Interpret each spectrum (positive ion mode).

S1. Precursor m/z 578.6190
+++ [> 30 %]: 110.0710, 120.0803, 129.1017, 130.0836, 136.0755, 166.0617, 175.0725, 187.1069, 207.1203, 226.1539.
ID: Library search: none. Formula: undetermined. It comes off at 4.1 min.

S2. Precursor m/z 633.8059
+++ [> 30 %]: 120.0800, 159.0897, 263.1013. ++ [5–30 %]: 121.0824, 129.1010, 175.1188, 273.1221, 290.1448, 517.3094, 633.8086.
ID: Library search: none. Formula: undetermined. It comes off at 4.2 min.

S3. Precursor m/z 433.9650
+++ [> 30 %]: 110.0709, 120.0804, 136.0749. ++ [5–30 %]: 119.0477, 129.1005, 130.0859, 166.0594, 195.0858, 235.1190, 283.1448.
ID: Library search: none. Formula: undetermined. It comes off at 4.0 min.

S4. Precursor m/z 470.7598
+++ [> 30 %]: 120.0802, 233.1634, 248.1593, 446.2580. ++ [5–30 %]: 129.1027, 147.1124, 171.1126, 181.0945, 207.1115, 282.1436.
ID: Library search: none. Formula: undetermined. It comes off at 4.2 min.

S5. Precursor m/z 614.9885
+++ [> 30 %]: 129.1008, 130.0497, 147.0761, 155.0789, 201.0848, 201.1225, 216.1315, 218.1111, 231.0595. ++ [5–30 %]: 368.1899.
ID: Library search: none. Formula: undetermined. Small ions: 130.0497 C5H8NO3+. It comes off at 4.1 min.

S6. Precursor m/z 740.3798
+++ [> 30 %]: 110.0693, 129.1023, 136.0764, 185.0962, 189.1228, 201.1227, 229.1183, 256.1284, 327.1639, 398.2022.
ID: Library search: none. Formula: undetermined. Small ions: 136.0764 C8H10NO+. It comes off at 4.0 min.

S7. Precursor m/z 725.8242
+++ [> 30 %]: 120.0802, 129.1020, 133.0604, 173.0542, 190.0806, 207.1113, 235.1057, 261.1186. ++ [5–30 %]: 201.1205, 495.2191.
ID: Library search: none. Formula: undetermined. Small ions: 173.0542 C6H9N2O4+. It comes off at 4.3 min.

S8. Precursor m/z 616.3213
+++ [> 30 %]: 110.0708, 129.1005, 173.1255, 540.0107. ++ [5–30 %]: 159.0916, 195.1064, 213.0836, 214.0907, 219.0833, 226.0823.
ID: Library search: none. Formula: undetermined. It comes off at 4.2 min.

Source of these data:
Organism or sample type: Homo sapiens
MS platform: maXis
Study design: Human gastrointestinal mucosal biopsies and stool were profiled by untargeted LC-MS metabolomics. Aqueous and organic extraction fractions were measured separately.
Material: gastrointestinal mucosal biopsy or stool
Method: aqueous extract, maXis
Data set: Human dataset
